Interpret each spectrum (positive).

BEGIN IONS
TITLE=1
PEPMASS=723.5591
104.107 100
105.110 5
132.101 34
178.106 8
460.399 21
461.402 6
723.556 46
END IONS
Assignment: Tentative composition C42H76NO8+. The selected precursor is its M+1 isotope peak. Confidence 0.50. Retention 20.7 min.

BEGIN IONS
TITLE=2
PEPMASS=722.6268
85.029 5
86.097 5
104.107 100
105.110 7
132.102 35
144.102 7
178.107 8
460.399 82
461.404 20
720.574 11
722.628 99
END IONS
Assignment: Tentative formulas, best first: C44H84NO6+ (72% of fragment height). Assuming C44H84NO6+: fragments: 460.399 C26H54NO5+, 178.107 C7H16NO4+, 85.029 C4H5O2+. Retention 21.0 min.

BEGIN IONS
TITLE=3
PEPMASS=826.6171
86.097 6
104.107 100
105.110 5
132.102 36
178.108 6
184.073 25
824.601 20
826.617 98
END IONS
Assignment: Tentative composition C50H84NO8+. Retention 21.1 min.
Peaks: m/z 86.097 C5H12N+ | m/z 104.107 C5H14NO+ | m/z 132.102 C6H14NO2+ | m/z 178.108 C7H16NO4+ | m/z 826.617 C50H84NO8+ precursor

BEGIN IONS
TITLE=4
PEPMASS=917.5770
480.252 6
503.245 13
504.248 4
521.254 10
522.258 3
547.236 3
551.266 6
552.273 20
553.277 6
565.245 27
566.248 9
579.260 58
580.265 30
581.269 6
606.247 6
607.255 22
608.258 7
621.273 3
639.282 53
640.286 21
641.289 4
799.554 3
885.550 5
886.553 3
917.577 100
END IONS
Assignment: [M+H]+ of C56H76N4O7; a weak lead is C=Cc1c(C)c2cc3nc(c4c5nc(cc6[nH]c(cc1[nH]2)c(C)c6CC)C(C)=C5C(=O)OC4(OC)C(=O)OC)C(CCC(=O)OCC=C(C)CCCC(C)CCCC(C)CCCC(C)C)C3C or something close to it. This scan alone may not settle the call. Confidence 0.60. Retention 21.2 min.
Peaks: m/z 551.266 C33H35N4O4+ | m/z 565.245 C33H33N4O5+ | m/z 579.260 C34H35N4O5+ | m/z 606.247 C37H36NO7+ | m/z 607.255 C35H35N4O6+ | m/z 621.273 C36H37N4O6+ | m/z 639.282 C36H39N4O7+ | m/z 885.550 C55H73N4O6+ (loss of CH4O) | m/z 917.577 C56H77N4O7+ precursor
Chance of each structure for C56H76N4O7 [M+H]+: C=Cc1c(C)c2cc3nc(c4c5nc(cc6[nH]c(cc1[nH]2)c(C)c6CC)C(C)=C5C(=O)OC4(OC)C(=O)OC)C(CCC(=O)OCC=C(C)CCCC(C)CCCC(C)CCCC(C)C)C3C, p=0.60 | not listed, p=0.40

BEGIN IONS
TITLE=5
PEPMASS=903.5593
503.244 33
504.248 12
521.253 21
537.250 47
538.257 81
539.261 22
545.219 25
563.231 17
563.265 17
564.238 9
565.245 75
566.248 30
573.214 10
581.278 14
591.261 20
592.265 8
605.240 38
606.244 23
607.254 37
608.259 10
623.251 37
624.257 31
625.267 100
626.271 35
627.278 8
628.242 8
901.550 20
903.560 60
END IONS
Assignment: Ion C55H75N4O7+, likely [M+H]+ of C55H74N4O7; structure open. Class: Tetrapyrroles and derivatives. Confidence 0.73. Retention 21.9 min.
Peaks: m/z 537.250 C32H33N4O4+ | m/z 545.219 C33H29N4O4+ | m/z 563.265 C34H35N4O4+ | m/z 564.238 C35H34NO6+ | m/z 565.245 C33H33N4O5+ | m/z 573.214 C36H31NO6+• | m/z 581.278 C34H37N4O5+ | m/z 591.261 C35H35N4O5+ | m/z 605.240 C35H33N4O6+ | m/z 607.254 C35H35N4O6+ | m/z 623.251 C35H35N4O7+ | m/z 624.257 C35H36N4O7+• | m/z 625.267 C35H37N4O7+ | m/z 903.560 C55H75N4O7+ precursor
Chance of each structure for C55H74N4O7 [M+H]+: C=Cc1c(C)c2cc3nc(c4c5nc(cc6[nH]c(cc1[nH]2)c(C)c6CC)C(C)=C5C(=O)OC4(O)C(=O)OC)C(CCC(=O)OCC=C(C)CCCC(C)CCCC(C)CCCC(C)C)C3C, p=0.53 | CCC1=C(C)C2=NC1=CC1=C(C)C3=C(O)C(O)(C(=O)OC)C(=C4NC(=CC5=NC(=C2)C(C(C)=O)=C5C)C(C)C4CCC(=O)OCC=C(C)CCCC(C)CCCC(C)CCCC(C)C)C3=N1, p=0.03 | not listed, p=0.44

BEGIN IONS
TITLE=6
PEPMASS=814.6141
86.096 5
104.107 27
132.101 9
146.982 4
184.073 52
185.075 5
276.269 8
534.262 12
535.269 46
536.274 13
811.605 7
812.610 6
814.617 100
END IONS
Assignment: By mass alone: 104.107 C5H14NO+, 86.096 C5H12N+. Retention 22.3 min.

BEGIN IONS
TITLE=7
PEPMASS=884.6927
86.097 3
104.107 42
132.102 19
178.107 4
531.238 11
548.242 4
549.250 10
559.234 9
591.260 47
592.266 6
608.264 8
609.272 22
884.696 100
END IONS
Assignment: By mass alone: 132.102 C6H14NO2+, 104.107 C5H14NO+, 86.097 C5H12N+. Retention 22.3 min.

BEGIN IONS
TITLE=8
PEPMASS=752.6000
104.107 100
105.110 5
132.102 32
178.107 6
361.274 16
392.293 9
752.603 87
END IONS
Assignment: Tentative composition C44H82NO8+. Retention 22.4 min.
Peaks: m/z 104.107 C5H14NO+ | m/z 132.102 C6H14NO2+ | m/z 178.107 C7H16NO4+ | m/z 361.274 C23H37O3+ | m/z 752.603 C44H82NO8+ precursor

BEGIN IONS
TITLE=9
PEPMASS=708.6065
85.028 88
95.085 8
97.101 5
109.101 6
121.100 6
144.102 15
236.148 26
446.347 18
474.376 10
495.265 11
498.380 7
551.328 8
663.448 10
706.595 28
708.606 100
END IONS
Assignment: By mass alone: 121.100 C9H13+, 109.101 C8H13+, 97.101 C7H13+, 95.085 C7H11+, 85.028 C4H5O2+. Retention 22.7 min.

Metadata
Source: Orbicella faveolata
Mass spectrometer: impact II
Preparation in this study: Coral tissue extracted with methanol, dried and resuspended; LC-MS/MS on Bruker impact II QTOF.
Material: coral tissue extract
Time: Winter
Dataset: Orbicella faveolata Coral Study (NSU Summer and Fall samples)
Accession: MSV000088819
